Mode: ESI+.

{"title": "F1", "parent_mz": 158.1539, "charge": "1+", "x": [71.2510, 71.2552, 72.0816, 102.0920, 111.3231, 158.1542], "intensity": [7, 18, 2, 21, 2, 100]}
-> Composition C9H20NO+; not identified further. This scan alone may not settle the call. It comes off at 248 s.

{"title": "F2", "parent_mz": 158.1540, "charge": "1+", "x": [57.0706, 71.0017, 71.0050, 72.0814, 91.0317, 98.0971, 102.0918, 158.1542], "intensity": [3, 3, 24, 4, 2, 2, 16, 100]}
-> Likely formula C9H19NO ([M+H]+, ion C9H20NO+). It comes off at 259 s.

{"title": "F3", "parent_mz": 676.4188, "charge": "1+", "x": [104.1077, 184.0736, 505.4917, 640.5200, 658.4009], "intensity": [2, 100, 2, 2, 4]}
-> A weak lead: PC 26:3;O2, C34H62NO10P, [M+H]+. Estimated probability 0.51. It comes off at 258 s.

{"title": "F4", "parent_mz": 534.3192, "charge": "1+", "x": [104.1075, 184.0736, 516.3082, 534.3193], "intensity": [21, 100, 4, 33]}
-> Probably PC 18:2, C26H48NO8P, as [M+H]+. Estimated probability 0.87. It comes off at 246 s.
Peak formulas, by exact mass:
534.3193 precursor
104.1075 C5H14NO+

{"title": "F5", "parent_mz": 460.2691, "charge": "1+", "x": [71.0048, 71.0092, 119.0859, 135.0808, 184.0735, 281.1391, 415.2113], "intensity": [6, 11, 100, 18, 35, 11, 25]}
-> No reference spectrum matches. Formula candidates: C26H38NO6+ (score 0.63, explains 64%). Under C26H38NO6+: peaks explained: 415.2113 C24H31O6+, 281.1391 C15H21O5+, 135.0808 C9H11O+, 119.0859 C9H11+. Losses from the precursor: C2H7N to 415.2113. It comes off at 234 s.

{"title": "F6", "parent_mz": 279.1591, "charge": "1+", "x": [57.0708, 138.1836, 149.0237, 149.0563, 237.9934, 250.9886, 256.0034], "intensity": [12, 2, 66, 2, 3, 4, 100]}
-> Composition C16H23O4+; not identified further. It comes off at 235 s.

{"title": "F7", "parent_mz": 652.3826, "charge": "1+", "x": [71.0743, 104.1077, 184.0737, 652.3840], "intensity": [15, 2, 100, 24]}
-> Tentative composition C31H59NO11P+. It comes off at 238 s.

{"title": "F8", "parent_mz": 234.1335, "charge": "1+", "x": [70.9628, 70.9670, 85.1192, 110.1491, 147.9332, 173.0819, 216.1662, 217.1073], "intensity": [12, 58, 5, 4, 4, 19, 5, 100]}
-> Likely formula C10H16O5 ([M+NH4]+, ion C10H20NO5+). Estimated probability 0.77. It comes off at 240 s.
Peak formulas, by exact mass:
217.1073 C10H17O5+ (loss of NH3)
173.0819 C8H13O4+ (loss of C2H7NO)
Possible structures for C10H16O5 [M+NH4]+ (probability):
Lactone G (AA-DEG), O=C1CCCCC(=O)OCCOCCO1 (6%)
1,4,7,10,13-pentaoxacyclopentadec-14-yne, C1#COCCOCCOCCOCCO1 (4%)
CC1OC2OC(C)C3OC(C)OC3C2O1 (3%)
something else (87%)

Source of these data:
Instrument: Q Exactive
Preparation in this study: Mouse whole brain chloroform lipid extract diluted 3x; reverse phase LC, Q Exactive, positive electrospray, MS/MS with inclusion list at several collision energies.
Run type: standard
Material: lipid standard mix
Title: MetaboLights MTBLS378 - GNPS FDR-controlled metabolite annotation for high-resolution imaging mass spectrometry imaging MS (LC-MS assay)
MassIVE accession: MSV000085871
